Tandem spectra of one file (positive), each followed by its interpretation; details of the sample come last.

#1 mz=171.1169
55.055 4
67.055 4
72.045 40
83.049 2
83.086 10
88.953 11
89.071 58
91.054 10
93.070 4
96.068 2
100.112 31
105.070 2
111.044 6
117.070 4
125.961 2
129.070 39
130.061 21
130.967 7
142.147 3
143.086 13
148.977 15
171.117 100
Ion formula C13H15+; adduct and structure open. A better scan would help confirm this. Eluted at 272 s.

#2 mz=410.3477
57.071 16 C4H9+
59.061 17
69.038 3
71.086 16 C5H11+
80.948 8
85.101 14 C6H13+
89.060 100
133.086 43
177.112 6
239.150 35 C10H23O6+
373.236 7
374.238 3
393.321 12 C21H45O6+
[M+NH4]+ of C21H44O6; a weak lead is 2-[2-[2-[2-(2-undecoxyethoxy)ethoxy]ethoxy]ethoxy]ethanol, CCCCCCCCCCCOCCOCCOCCOCCOCCO or something close to it. Likely class: Organooxygen compounds. Eluted at 282 s.
Chance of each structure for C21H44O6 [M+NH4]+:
  2-[2-[2-[2-(2-undecoxyethoxy)ethoxy]ethoxy]ethoxy]ethanol, CCCCCCCCCCCOCCOCCOCCOCCOCCO 57%
  CC(C)CCCCCCCCOCCOCCOCCOCCOCCO 6%
  CCCCCCCC(C)CCOCCOCCOCCOCCOCCO 5%
  CCC(C)CCCCCCCOCCOCCOCCOCCOCCO 5%
  other 27%

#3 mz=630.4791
57.070 23 C4H9+
59.050 4 C3H7O+
68.098 3
71.086 13 C5H11+
73.065 13 C4H9O+
85.101 12 C6H13+
87.044 4
89.060 100 C4H9O2+
109.101 4 C8H13+
133.086 41 C6H13O3+
177.111 22 C8H17O4+
261.185 4 C17H25O2+
275.696 3
294.106 3
317.209 3
395.961 3
579.566 3
[M+NH4]+ of C31H64O11; a weak lead is CCCCCCCCCCCOCCOCCOCCOCCOCCOCCOCCOCCOCCOCCO or something close to it. Likely class: Organooxygen compounds. Eluted at 277 s.
Chance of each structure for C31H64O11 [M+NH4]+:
  CCCCCCCCCCCOCCOCCOCCOCCOCCOCCOCCOCCOCCOCCO 59%
  other 41%

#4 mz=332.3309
58.066 19 C3H8N+
67.055 1
69.070 1
71.086 2
81.070 2 C6H9+
91.054 52 C7H7+
92.057 2
93.070 1
95.086 2
105.070 2 C8H9+
107.086 1
117.070 2
119.086 2
131.086 2
133.101 1
145.101 1
240.269 27 C16H34N+
241.272 2
332.331 100 C23H42N+ precursor
[M]+ of C23H42N; probably Benzyl-dimethyl-tetradecylammonium, CCCCCCCCCCCCCC[N+](C)(C)Cc1ccccc1 or a near isomer. Likely class: Benzene and substituted derivatives. Eluted at 287 s.
Chance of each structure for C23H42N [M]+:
  Benzyl-dimethyl-tetradecylammonium, CCCCCCCCCCCCCC[N+](C)(C)Cc1ccccc1 85%
  other 15%

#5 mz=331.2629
67.055 29 C5H7+
69.070 16 C5H9+
79.054 12 C6H7+
81.070 29 C6H9+
83.086 13 C6H11+
91.054 64 C7H7+
93.070 18 C7H9+
95.086 22 C7H11+
105.070 51 C8H9+
117.070 15 C9H9+
119.086 41 C9H11+
121.101 12 C9H13+
131.086 41 C10H11+
133.101 30 C10H13+
145.101 21 C11H13+
147.117 12 C11H15+
161.133 12 C12H17+
169.101 14 C13H13+
183.117 18
203.180 12 C15H23+
215.179 16 C16H23+
331.263 100 C22H35O2+ precursor
Likely formula C22H34O2 ([M+H]+, ion C22H35O2+). Likely class: Fatty Acyls. Eluted at 285 s.

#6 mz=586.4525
57.070 21 C4H9+
71.086 15 C5H11+
73.065 7 C4H9O+
85.101 18 C6H13+
87.044 7 C4H7O2+
89.060 100 C4H9O2+
117.091 8 C6H13O2+
133.086 57 C6H13O3+
177.113 15 C8H17O4+
243.230 3
415.254 2
550.278 2
569.428 2
[M+NH4]+ of C29H60O10; a weak lead is CCCCCCCCCCCOCCOCCOCCOCCOCCOCCOCCOCCOCCO or something close to it. Likely class: Organooxygen compounds. Eluted at 278 s.
Chance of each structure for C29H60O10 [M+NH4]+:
  CCCCCCCCCCCOCCOCCOCCOCCOCCOCCOCCOCCOCCO 61%
  other 39%

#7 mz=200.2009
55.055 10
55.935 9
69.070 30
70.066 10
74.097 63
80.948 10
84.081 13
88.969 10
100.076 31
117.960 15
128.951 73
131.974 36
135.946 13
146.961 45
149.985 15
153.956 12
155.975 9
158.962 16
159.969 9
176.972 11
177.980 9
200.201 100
Ion formula probably C12H26NO+. Eluted at 295 s.

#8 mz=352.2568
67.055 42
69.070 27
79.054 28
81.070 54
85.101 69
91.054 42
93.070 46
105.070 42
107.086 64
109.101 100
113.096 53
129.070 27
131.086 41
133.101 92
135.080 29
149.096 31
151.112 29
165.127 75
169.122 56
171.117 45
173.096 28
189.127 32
Small ions: 133.101 C10H13+, 131.086 C10H11+, 129.070 C10H9+, 109.101 C8H13+, 107.086 C8H11+, 105.070 C8H9+, 93.070 C7H9+, 91.054 C7H7+, 85.101 C6H13+, 81.070 C6H9+, 79.054 C6H7+, 69.070 C5H9+, 67.055 C5H7+. Formula: undetermined. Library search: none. Eluted at 272 s.

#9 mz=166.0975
57.034 6 C3H5O+
61.029 5
69.034 22 C4H5O+
83.049 6 C5H7O+
83.061 12 C4H7N2+
84.044 4
84.960 75
85.029 9
99.044 6
102.970 19
107.061 9 C6H7N2+
111.044 5
120.981 9
124.087 100 C6H10N3+
125.071 10 C6H9N2O+
125.082 10
125.091 3
142.967 3
143.997 5
148.087 14 C8H10N3+
149.071 4
166.098 37 C8H12N3O+ precursor
Likely formula C8H11N3O ([M+H]+, ion C8H12N3O+). Eluted at 280 s.

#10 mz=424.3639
57.070 23 C4H9+
69.070 3
71.086 20 C5H11+
73.065 3
80.948 3
82.945 3
85.101 15 C6H13+
89.060 100
90.063 3
95.086 3
107.070 3
115.058 2
133.086 60
165.091 4 C10H13O2+
177.112 13
178.844 2
194.226 3
221.154 5 C14H21O2+
239.149 41 C10H23O6+
301.137 2
407.335 18 C22H47O6+
420.133 3
[M+NH4]+ of C22H46O6; a weak lead is Laureth-5, CCCCCCCCCCCCOCCOCCOCCOCCOCCO or something close to it. Likely class: Organooxygen compounds. Eluted at 297 s.
Chance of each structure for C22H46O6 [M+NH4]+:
  Laureth-5, CCCCCCCCCCCCOCCOCCOCCOCCOCCO 68%
  CCCCCC(C)CCCCCOCCOCCOCCOCCOCCO 7%
  CCCCCCCCC(C)CCOCCOCCOCCOCCOCCO 6%
  CCCCCCC(C)CCCCOCCOCCOCCOCCOCCO 3%
  other 16%

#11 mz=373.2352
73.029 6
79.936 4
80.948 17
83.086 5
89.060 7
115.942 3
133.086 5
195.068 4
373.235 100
Ion formula probably C21H34NaO4+. Eluted at 292 s.

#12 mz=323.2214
69.034 17 C4H5O+
71.049 6 C4H7O+
73.065 12 C4H9O+
79.054 5 C6H7+
81.070 6 C6H9+
93.070 14 C7H9+
95.049 7 C6H7O+
95.086 15 C7H11+
107.086 16 C8H11+
109.101 8 C8H13+
119.086 7 C9H11+
123.080 8 C8H11O+
135.080 86 C9H11O+
137.096 17 C9H13O+
139.112 13 C9H15O+
149.096 25 C10H13O+
161.096 5 C11H13O+
163.112 9 C11H15O+
167.107 15 C10H15O2+
259.169 11 C17H23O2+
291.195 100 C18H27O3+
292.198 9
Likely formula C19H30O4 ([M+H]+, ion C19H31O4+). Eluted at 289 s.

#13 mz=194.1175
58.066 16 C3H8N+
89.060 3
107.049 2 C7H7O+
135.044 54 C8H7O2+
136.048 2
194.118 100 C11H16NO2+ precursor
Likely formula C11H16NO2 ([M]+, ion C11H16NO2+). Eluted at 268 s.
Chance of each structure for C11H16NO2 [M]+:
  (4-carboxyphenyl)methyl-trimethylazanium, C[N+](C)(C)Cc1ccc(C(=O)O)cc1 57%
  (3-carboxyphenyl)methyl-trimethylazanium, C[N+](C)(C)Cc1cccc(C(=O)O)c1 6%
  other 37%

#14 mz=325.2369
55.055 3
62.061 5
67.055 3
69.070 3
71.086 9 C5H11+
79.054 2
80.948 3
81.070 2
83.086 2
95.086 2
97.101 5 C7H13+
99.080 7 C6H11O+
107.086 4 C8H11+
125.096 6 C8H13O+
275.201 5 C18H27O2+
293.211 100 C18H29O3+
294.214 11
307.227 10 C19H31O3+
Tentatively the lipid FA 18:3;O2 methyl ester (C19H32O4, [M+H]+). Eluted at 288 s.

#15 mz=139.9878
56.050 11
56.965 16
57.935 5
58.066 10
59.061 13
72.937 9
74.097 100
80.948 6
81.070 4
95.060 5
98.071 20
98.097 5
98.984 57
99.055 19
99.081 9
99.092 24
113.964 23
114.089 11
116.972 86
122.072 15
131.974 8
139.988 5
Likely inorganic or metal-containing ion. A better scan would help confirm this. Eluted at 290 s.

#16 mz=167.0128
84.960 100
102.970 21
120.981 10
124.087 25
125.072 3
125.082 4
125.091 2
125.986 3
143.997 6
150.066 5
Likely calcium adduct ion: CaC5H7N2O2+. Eluted at 269 s.

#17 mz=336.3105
57.070 12 C4H9+
63.961 6
71.086 8 C5H11+
73.029 8 C3H5O2+
73.876 6
81.070 12 C6H9+
89.060 100
95.085 23 C7H11+
109.101 10 C8H13+
133.086 7
151.097 94 C6H15O4+
206.814 6
332.378 6
[M+NH4]+ of C18H38O4; probably Triethylene Glycol Monododecyl Ether, CCCCCCCCCCCCOCCOCCOCCO or a near isomer. Likely class: Organooxygen compounds. Eluted at 294 s.
Chance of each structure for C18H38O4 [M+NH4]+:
  Triethylene Glycol Monododecyl Ether, CCCCCCCCCCCCOCCOCCOCCO 75%
  2-[2-[2-(10-methylundecoxy)ethoxy]ethoxy]ethanol, CC(C)CCCCCCCCCOCCOCCOCCO 3%
  other 22%

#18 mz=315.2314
67.055 34 C5H7+
79.054 34 C6H7+
81.070 40 C6H9+
91.054 42 C7H7+
93.070 38 C7H9+
95.086 34 C7H11+
105.070 29 C8H9+
117.070 74 C9H9+
119.086 32 C9H11+
121.101 31 C9H13+
129.070 41 C10H9+
131.086 67 C10H11+
133.101 28 C10H13+
143.086 27 C11H11+
145.101 42 C11H13+
157.101 27 C12H13+
159.117 42 C12H15+
171.117 29 C13H15+
173.133 32 C13H17+
265.195 35 C20H25+
283.205 48 C20H27O+
315.232 100 C21H31O2+ precursor
Tentatively the lipid FA 20:5;O methyl ester (C21H32O3, [M+H-H2O]+). Eluted at 288 s.

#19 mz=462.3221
80.948 5
95.086 4
97.132 3
109.101 3
121.101 4
126.092 29
131.086 3
138.091 100
139.096 5
144.925 4
149.097 5 C10H13O+
164.930 3
165.092 13 C10H13O2+
203.111 3
233.191 6 C16H25O+
301.180 6 C19H25O3+
334.201 67 C19H28NO4+
335.207 13
357.244 5 C23H33O3+
462.324 59 C27H44NO5+ precursor
Ion formula C27H44NO5+; adduct and structure open. A better scan would help confirm this. Eluted at 297 s.

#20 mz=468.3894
57.070 24 C4H9+
71.086 25 C5H11+
73.065 5 C4H9O+
85.101 17 C6H13+
89.060 100
99.117 3
107.070 3
133.086 47
177.112 17
195.122 3
239.149 3
257.247 6 C16H33O2+
283.174 17 C12H27O7+
341.206 5
447.347 3
451.364 15 C24H51O7+
[M+NH4]+ of C24H50O7; a weak lead is Hexaethylene glycol monododecyl ether, CCCCCCCCCCCCOCCOCCOCCOCCOCCOCCO or something close to it. Likely class: Organooxygen compounds. Eluted at 295 s.
Chance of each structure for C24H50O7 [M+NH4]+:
  Hexaethylene glycol monododecyl ether, CCCCCCCCCCCCOCCOCCOCCOCCOCCOCCO 57%
  other 43%

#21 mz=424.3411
57.070 20 C4H9+
71.086 18 C5H11+
85.101 12 C6H13+
89.060 100
101.071 3
107.071 3
133.086 58
151.097 5 C6H15O4+
177.112 10
239.149 45
407.337 7
Ion formula probably C25H46NO4+. Eluted at 295 s.

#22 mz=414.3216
57.070 17 C4H9+
69.070 13 C5H9+
71.086 47 C5H11+
73.065 59 C4H9O+
81.070 4
85.101 25 C6H13+
89.060 65
93.070 9 C7H9+
101.096 8 C6H13O+
121.065 62 C8H9O+
133.086 23
165.091 52 C10H13O2+
177.112 5
209.118 12 C12H17O3+
271.154 100 C14H23O5+
272.157 10
277.216 13
287.200 4
305.211 10
319.227 10 C20H31O3+
337.237 4
397.298 5
[M+NH4]+ of C23H40O5; a weak lead is nonoxynol 4, CCCCCCCCCc1ccc(OCCOCCOCCOCCO)cc1 or something close to it. Eluted at 287 s.
Chance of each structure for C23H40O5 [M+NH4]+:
  CCCCCCC(C)(C)c1ccc(OCCOCCOCCOCCO)cc1 30%
  nonoxynol 4, CCCCCCCCCc1ccc(OCCOCCOCCOCCO)cc1 19%
  other 51%

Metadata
Source given for the study: environmental samples
Instrument: Q Exactive
Preparation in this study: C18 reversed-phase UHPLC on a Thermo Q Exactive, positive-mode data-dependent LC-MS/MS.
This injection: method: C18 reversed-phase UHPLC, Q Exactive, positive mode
Study: EMP 500 Metabolomics
